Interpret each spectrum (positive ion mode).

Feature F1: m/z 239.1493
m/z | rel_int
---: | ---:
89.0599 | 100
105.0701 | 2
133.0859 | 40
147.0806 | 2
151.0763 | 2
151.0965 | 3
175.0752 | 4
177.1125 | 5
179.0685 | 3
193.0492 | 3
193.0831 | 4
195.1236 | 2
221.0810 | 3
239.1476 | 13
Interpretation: Likely pentaethylene glycol, OCCOCCOCCOCCOCCO (C10H22O6, [M+H]+). Likely class: Organooxygen compounds. Estimated probability 0.81. RT 157 s.
Assigned peaks: 89.0599 C4H9O2+ from *CCOCCO; 133.0859 C6H13O3+ from *CCOCCOCCO; 177.1125 C8H17O4+ from *CCOCCOCCOCCO; 239.1476 precursor
Candidates for C10H22O6 [M+H]+, with the chance of each: pentaethylene glycol, OCCOCCOCCOCCOCCO 0.81; other 0.19

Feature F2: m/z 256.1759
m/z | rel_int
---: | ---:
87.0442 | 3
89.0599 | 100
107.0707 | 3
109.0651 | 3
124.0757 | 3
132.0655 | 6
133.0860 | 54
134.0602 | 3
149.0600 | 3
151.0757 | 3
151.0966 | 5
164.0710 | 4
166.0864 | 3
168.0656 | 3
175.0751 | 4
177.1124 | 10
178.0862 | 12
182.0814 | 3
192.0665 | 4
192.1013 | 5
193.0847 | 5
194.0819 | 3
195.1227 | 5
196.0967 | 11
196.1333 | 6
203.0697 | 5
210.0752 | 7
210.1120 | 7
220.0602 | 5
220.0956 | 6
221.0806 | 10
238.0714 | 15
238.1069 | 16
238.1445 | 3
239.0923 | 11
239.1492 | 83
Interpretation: Ion formula probably C10H26NO6+. Another ion of the same compound would help confirm this. Estimated probability 0.84. RT 158 s.
Assigned peaks: 89.0599 C4H9O2+; 133.0860 C6H13O3+; 151.0966 C6H15O4+; 177.1124 C8H17O4+ (loss of C2H9NO2); 195.1227 C8H19O5+ (loss of C2H7NO); 239.1492 C10H23O6+ (loss of NH3)

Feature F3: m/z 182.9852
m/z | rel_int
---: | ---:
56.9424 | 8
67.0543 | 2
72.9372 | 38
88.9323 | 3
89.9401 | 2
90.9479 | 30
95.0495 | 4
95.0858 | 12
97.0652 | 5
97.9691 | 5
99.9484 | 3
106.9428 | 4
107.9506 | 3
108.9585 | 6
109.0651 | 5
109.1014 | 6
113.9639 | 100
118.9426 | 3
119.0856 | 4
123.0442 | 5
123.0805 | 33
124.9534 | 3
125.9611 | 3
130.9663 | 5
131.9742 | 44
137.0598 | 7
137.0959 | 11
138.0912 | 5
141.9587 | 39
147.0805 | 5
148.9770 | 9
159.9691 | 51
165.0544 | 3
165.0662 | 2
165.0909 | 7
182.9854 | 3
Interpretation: Likely inorganic or metal-containing ion. This scan alone may not settle the call. Estimated probability 0.77. RT 161 s.

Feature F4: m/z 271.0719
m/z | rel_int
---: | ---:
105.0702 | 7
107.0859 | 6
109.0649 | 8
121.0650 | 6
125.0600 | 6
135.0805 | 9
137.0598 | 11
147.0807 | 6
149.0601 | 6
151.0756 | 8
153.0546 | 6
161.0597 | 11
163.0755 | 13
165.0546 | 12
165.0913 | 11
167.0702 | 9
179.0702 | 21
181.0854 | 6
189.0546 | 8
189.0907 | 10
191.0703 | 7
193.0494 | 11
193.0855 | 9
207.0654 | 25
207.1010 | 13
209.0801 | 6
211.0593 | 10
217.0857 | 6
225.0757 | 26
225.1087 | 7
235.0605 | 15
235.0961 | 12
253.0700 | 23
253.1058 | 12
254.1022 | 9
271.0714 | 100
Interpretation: Ion formula probably C14H11N2O4+. Another ion of the same compound would help confirm this. RT 163 s.

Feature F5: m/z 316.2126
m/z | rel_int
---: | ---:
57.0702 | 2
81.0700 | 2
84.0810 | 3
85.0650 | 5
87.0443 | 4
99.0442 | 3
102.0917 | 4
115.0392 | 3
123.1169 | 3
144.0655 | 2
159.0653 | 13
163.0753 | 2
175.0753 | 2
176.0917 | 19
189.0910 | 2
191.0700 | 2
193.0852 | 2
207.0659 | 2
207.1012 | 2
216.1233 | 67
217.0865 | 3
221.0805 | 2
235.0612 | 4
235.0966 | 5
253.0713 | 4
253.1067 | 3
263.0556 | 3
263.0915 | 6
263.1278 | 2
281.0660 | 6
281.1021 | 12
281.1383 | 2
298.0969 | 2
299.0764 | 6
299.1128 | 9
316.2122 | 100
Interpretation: [M+H]+ of C16H29NO5; best candidate, uncertain: COC(=O)CCC(=O)OCCN1C(C)(C)CC(O)CC1(C)C. Estimated probability 0.60. RT 163 s.
Assigned peaks: 84.0810 C5H10N+; 85.0650 C5H9O+; 87.0443 C4H7O2+; 99.0442 C5H7O2+; 102.0917 C5H12NO+; 115.0392 C5H7O3+; 123.1169 C9H15+; 159.0653 C7H11O4+; 176.0917 C7H14NO4+; 216.1233 C10H18NO4+; 316.2122 precursor
Candidates for C16H29NO5 [M+H]+, with the chance of each: COC(=O)CCC(=O)OCCN1C(C)(C)CC(O)CC1(C)C 0.60; C=C(CC(=O)OC)OOCCN1C(C)(C)CC(O)CC1(C)C 0.06; COC(=O)CCC(=O)OCCN1C(C)(C)CCC(O)C1(C)C 0.03; other 0.31

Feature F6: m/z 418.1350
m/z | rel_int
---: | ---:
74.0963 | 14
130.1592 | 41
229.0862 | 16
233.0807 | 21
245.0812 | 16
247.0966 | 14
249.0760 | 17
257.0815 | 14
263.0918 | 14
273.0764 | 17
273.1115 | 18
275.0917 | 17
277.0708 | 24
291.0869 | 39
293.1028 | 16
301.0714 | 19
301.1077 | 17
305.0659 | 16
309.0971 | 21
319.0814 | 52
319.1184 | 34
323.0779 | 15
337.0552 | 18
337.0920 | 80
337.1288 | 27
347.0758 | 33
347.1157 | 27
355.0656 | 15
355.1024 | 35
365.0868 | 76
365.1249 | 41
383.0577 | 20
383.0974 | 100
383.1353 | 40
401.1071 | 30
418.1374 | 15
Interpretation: Ion formula probably C17H24NO11+. Estimated probability 0.85. RT 165 s.
Assigned peaks: 229.0862 C14H13O3+; 233.0807 C13H13O4+; 245.0812 C14H13O4+; 247.0966 C14H15O4+; 249.0760 C13H13O5+; 257.0815 C15H13O4+; 263.0918 C14H15O5+; 273.0764 C15H13O5+; 273.1115 C16H17O4+; 275.0917 C15H15O5+; 277.0708 C14H13O6+; 291.0869 C15H15O6+; 293.1028 C15H17O6+; 301.0714 C16H13O6+; 305.0659 C15H13O7+; 309.0971 C15H17O7+; 319.0814 C16H15O7+ (loss of CH9NO4); 323.0779 C15H15O8+ (loss of C2H9NO3); 337.0552 C15H13O9+ (loss of C2H11NO2); 337.0920 C16H17O8+ (loss of CH7NO3); 347.0758 C17H15O8+ (loss of H9NO3); 355.0656 C15H15O10+ (loss of C2H9NO); 355.1024 C16H19O9+ (loss of CH5NO2); 365.0868 C17H17O9+ (loss of 2 H2O + NH3); 383.0974 C17H19O10+ (loss of H2O + NH3); 401.1071 C17H21O11+ (loss of NH3); 418.1374 precursor

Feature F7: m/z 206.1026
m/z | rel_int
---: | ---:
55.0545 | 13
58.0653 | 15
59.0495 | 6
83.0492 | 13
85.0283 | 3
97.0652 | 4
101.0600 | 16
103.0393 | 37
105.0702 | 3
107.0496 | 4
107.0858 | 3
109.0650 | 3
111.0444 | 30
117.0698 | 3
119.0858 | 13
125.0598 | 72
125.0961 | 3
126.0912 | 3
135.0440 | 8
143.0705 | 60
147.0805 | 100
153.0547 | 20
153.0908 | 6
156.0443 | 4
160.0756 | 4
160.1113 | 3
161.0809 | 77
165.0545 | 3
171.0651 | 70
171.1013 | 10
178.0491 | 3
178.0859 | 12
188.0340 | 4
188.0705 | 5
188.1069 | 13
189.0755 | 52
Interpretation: Ion C8H16NO5+, likely [M+NH4]+ of C8H12O5; structure open. Estimated probability 0.88. RT 166 s.
Assigned peaks: 55.0545 C4H7+; 59.0495 C3H7O+; 83.0492 C5H7O+; 101.0600 C5H9O2+; 103.0393 C4H7O3+; 107.0496 C7H7O+ (loss of CH9NO4); 111.0444 C6H7O2+ (loss of C2H9NO3); 125.0598 C7H9O2+ (loss of CH7NO3); 135.0440 C8H7O2+ (loss of H9NO3); 143.0705 C7H11O3+ (loss of CH5NO2); 153.0547 C8H9O3+ (loss of 2 H2O + NH3); 161.0809 C7H13O4+ (loss of CH3NO); 171.0651 C8H11O4+ (loss of H2O + NH3); 189.0755 C8H13O5+ (loss of NH3)

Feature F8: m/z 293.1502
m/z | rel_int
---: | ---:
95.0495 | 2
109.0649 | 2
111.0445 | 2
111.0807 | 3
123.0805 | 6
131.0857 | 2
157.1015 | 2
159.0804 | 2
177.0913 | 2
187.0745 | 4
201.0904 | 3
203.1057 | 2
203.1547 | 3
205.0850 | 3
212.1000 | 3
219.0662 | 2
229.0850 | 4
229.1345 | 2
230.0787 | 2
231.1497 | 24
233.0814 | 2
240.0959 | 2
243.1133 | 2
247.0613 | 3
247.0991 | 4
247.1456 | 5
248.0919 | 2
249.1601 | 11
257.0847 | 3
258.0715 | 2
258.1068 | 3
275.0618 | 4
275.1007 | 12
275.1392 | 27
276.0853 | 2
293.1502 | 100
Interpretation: Ion formula probably C15H21N2O4+. Estimated probability 0.86. RT 166 s.
Assigned peaks: 95.0495 C6H7O+; 109.0649 C7H9O+; 111.0445 C6H7O2+; 111.0807 C7H11O+; 123.0805 C8H11O+; 131.0857 C10H11+; 157.1015 C12H13+; 159.0804 C11H11O+; 177.0913 C11H13O2+; 201.0904 C13H13O2+ (loss of C2H8N2O2); 203.1547 C13H19N2+ (loss of C2H2O4); 219.0662 C12H11O4+ (loss of C3H10N2); 229.1345 C14H17N2O+ (loss of CH2O2 + H2O); 231.1497 C14H19N2O+ (loss of CH2O3); 233.0814 C13H13O4+ (loss of C2H8N2); 243.1133 C14H15N2O2+ (loss of CH6O2); 248.0919 C13H14NO4+ (loss of C2H7N); 249.1601 C14H21N2O2+ (loss of CO2); 275.1392 C15H19N2O3+ (loss of H2O); 293.1502 precursor

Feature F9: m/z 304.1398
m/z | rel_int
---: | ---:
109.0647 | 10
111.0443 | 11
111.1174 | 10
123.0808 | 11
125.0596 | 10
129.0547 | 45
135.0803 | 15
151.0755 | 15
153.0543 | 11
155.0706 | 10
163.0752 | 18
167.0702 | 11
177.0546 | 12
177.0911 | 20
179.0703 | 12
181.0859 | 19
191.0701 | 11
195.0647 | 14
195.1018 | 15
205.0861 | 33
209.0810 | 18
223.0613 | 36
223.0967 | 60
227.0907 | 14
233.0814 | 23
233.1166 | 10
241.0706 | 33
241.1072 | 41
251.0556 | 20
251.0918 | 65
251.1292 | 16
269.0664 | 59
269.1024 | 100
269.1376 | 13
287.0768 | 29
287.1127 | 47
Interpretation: Ion C13H22NO7+, likely [M+NH4]+ of C13H18O7; structure open. Estimated probability 0.82. RT 175 s.
Assigned peaks: 109.0647 C7H9O+; 111.0443 C6H7O2+; 111.1174 C8H15+; 123.0808 C8H11O+; 125.0596 C7H9O2+; 129.0547 C6H9O3+; 135.0803 C9H11O+; 151.0755 C9H11O2+; 153.0543 C8H9O3+; 155.0706 C8H11O3+; 163.0752 C10H11O2+; 167.0702 C9H11O3+; 177.0546 C10H9O3+; 177.0911 C11H13O2+; 179.0703 C10H11O3+; 181.0859 C10H13O3+; 191.0701 C11H11O3+; 195.0647 C10H11O4+; 195.1018 C11H15O3+; 205.0861 C12H13O3+ (loss of CH9NO4); 209.0810 C11H13O4+ (loss of C2H9NO3); 223.0613 C11H11O5+ (loss of C2H11NO2); 223.0967 C12H15O4+ (loss of CH7NO3); 227.0907 C11H15O5+ (loss of C2H7NO2); 233.0814 C13H13O4+ (loss of H9NO3); 241.0706 C11H13O6+ (loss of C2H9NO); 241.1072 C12H17O5+ (loss of CH5NO2); 251.0918 C13H15O5+ (loss of 2 H2O + NH3); 269.1024 C13H17O6+ (loss of H2O + NH3); 287.1127 C13H19O7+ (loss of NH3)

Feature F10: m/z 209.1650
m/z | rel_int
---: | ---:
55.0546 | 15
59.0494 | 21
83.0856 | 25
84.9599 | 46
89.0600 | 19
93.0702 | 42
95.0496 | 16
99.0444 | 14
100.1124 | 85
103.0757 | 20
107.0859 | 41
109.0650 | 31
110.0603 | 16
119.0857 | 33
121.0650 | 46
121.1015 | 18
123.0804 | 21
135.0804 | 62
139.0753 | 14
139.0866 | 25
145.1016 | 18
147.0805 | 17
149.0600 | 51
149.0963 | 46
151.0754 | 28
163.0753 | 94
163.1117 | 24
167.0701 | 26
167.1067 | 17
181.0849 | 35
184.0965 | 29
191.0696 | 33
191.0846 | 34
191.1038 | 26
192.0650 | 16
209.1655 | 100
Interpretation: Ion formula probably C12H21N2O+. Estimated probability 0.53. RT 177 s.
Assigned peaks: 55.0546 C4H7+; 59.0494 C3H7O+; 83.0856 C6H11+; 93.0702 C7H9+; 95.0496 C6H7O+; 100.1124 C6H14N+; 107.0859 C8H11+; 109.0650 C7H9O+; 110.0603 C6H8NO+ (loss of C6H13N); 119.0857 C9H11+ (loss of C3H10N2O); 121.0650 C8H9O+ (loss of C4H12N2); 121.1015 C9H13+ (loss of C3H8N2O); 123.0804 C8H11O+ (loss of C4H10N2); 135.0804 C9H11O+ (loss of C3H10N2); 139.0866 C7H11N2O+ (loss of C5H10); 145.1016 C11H13+ (loss of CH8N2O); 149.0963 C10H13O+ (loss of C2H8N2); 163.1117 C11H15O+ (loss of CH6N2); 209.1655 precursor

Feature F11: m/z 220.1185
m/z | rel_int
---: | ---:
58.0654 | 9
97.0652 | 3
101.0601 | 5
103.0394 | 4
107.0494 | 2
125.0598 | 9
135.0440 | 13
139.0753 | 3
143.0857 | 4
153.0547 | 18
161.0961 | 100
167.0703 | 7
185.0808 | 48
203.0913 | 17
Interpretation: Ion C9H18NO5+, likely [M+NH4]+ of C9H14O5; structure open. RT 178 s.

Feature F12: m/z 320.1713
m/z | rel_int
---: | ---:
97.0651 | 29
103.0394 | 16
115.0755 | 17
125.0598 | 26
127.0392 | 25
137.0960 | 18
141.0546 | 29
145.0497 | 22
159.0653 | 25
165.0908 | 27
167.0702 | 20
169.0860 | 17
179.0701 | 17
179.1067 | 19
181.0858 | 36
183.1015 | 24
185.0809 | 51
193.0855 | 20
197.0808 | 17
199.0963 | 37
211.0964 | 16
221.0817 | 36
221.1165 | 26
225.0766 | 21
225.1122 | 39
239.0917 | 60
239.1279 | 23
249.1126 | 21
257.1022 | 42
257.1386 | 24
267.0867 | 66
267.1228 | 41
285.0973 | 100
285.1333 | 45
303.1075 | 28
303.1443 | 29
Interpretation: Ion formula probably C14H26NO7+. Estimated probability 0.66. RT 180 s.
Assigned peaks: 97.0651 C6H9O+; 103.0394 C4H7O3+; 115.0755 C6H11O2+; 125.0598 C7H9O2+; 127.0392 C6H7O3+; 137.0960 C9H13O+; 141.0546 C7H9O3+; 145.0497 C6H9O4+; 159.0653 C7H11O4+; 165.0908 C10H13O2+; 167.0702 C9H11O3+; 169.0860 C9H13O3+; 179.1067 C11H15O2+; 183.1015 C10H15O3+; 185.0809 C9H13O4+; 193.0855 C11H13O3+; 199.0963 C10H15O4+; 211.0964 C11H15O4+; 221.0817 C12H13O4+ (loss of C2H13NO3); 221.1165 C13H17O3+ (loss of CH9NO4); 225.0766 C11H13O5+ (loss of C3H13NO2); 225.1122 C12H17O4+ (loss of C2H9NO3); 239.0917 C12H15O5+ (loss of C2H11NO2); 239.1279 C13H19O4+ (loss of CH7NO3); 249.1126 C14H17O4+ (loss of H9NO3); 257.1022 C12H17O6+ (loss of C2H9NO); 257.1386 C13H21O5+ (loss of CH5NO2); 267.1228 C14H19O5+ (loss of 2 H2O + NH3); 285.1333 C14H21O6+ (loss of H2O + NH3); 303.1443 C14H23O7+ (loss of NH3)

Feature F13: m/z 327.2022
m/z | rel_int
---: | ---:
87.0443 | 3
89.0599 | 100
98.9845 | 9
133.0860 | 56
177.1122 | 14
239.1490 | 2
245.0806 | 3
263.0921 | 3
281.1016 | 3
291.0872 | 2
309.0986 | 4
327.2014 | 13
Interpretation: Tentatively heptaethylene glycol, OCCOCCOCCOCCOCCOCCOCCO or a related isomer (C14H30O8, [M+H]+). Estimated probability 0.70. RT 181 s.
Assigned peaks: 89.0599 C4H9O2+; 133.0860 C6H13O3+; 177.1122 C8H17O4+; 327.2014 precursor
Candidates for C14H30O8 [M+H]+, with the chance of each: heptaethylene glycol, OCCOCCOCCOCCOCCOCCOCCO 0.14; other 0.86

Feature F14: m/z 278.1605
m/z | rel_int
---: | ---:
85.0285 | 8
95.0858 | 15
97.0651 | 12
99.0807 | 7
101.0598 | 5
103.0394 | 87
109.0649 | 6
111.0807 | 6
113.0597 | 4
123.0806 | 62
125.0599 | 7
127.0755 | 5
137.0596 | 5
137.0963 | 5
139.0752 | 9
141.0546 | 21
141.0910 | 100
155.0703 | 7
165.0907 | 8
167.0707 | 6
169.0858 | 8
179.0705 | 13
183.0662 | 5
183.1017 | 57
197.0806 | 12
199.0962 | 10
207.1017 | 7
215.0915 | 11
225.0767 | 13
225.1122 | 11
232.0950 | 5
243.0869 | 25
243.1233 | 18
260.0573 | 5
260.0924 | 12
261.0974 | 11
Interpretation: Ion C12H24NO6+, likely [M+NH4]+ of C12H20O6; structure open. Estimated probability 0.86. RT 181 s.
Assigned peaks: 85.0285 C4H5O2+; 95.0858 C7H11+; 97.0651 C6H9O+; 99.0807 C6H11O+; 101.0598 C5H9O2+; 103.0394 C4H7O3+; 109.0649 C7H9O+; 111.0807 C7H11O+; 113.0597 C6H9O2+; 123.0806 C8H11O+; 125.0599 C7H9O2+; 127.0755 C7H11O2+; 137.0596 C8H9O2+; 137.0963 C9H13O+; 139.0752 C8H11O2+; 141.0546 C7H9O3+; 141.0910 C8H13O2+; 165.0907 C10H13O2+; 167.0707 C9H11O3+; 169.0858 C9H13O3+; 179.0705 C10H11O3+ (loss of C2H13NO3); 183.0662 C9H11O4+ (loss of C3H13NO2); 183.1017 C10H15O3+ (loss of C2H9NO3); 197.0806 C10H13O4+ (loss of C2H11NO2); 199.0962 C10H15O4+ (loss of C2H9NO2); 207.1017 C12H15O3+ (loss of H9NO3); 215.0915 C10H15O5+ (loss of C2H9NO); 225.1122 C12H17O4+ (loss of 2 H2O + NH3); 243.1233 C12H19O5+ (loss of H2O + NH3)

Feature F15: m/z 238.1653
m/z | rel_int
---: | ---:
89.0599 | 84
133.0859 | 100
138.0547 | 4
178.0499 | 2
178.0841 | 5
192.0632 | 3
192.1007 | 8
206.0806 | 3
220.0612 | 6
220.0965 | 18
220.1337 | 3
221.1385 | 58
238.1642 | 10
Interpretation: Likely 15-Crown-5, C1COCCOCCOCCOCCO1 (C10H20O5, [M+NH4]+). Estimated probability 0.71. RT 184 s.
Assigned peaks: 89.0599 C4H9O2+; 133.0859 C6H13O3+; 221.1385 C10H21O5+ (loss of NH3); 238.1642 precursor
Candidates for C10H20O5 [M+NH4]+, with the chance of each: 15-Crown-5, C1COCCOCCOCCOCCO1 0.71; other 0.29

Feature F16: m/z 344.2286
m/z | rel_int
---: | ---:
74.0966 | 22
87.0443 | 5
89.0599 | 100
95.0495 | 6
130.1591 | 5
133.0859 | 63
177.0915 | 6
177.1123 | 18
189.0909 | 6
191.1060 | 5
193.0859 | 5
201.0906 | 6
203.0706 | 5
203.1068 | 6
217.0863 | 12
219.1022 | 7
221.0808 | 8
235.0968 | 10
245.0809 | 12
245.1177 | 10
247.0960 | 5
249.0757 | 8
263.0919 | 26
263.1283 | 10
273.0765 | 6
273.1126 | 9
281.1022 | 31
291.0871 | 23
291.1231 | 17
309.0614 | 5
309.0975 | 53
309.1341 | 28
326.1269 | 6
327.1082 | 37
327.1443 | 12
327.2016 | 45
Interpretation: Composition C14H34NO8+; not identified further. RT 185 s.

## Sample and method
Study organism: Cyanobacteria
Acquired on: Q Exactive
Study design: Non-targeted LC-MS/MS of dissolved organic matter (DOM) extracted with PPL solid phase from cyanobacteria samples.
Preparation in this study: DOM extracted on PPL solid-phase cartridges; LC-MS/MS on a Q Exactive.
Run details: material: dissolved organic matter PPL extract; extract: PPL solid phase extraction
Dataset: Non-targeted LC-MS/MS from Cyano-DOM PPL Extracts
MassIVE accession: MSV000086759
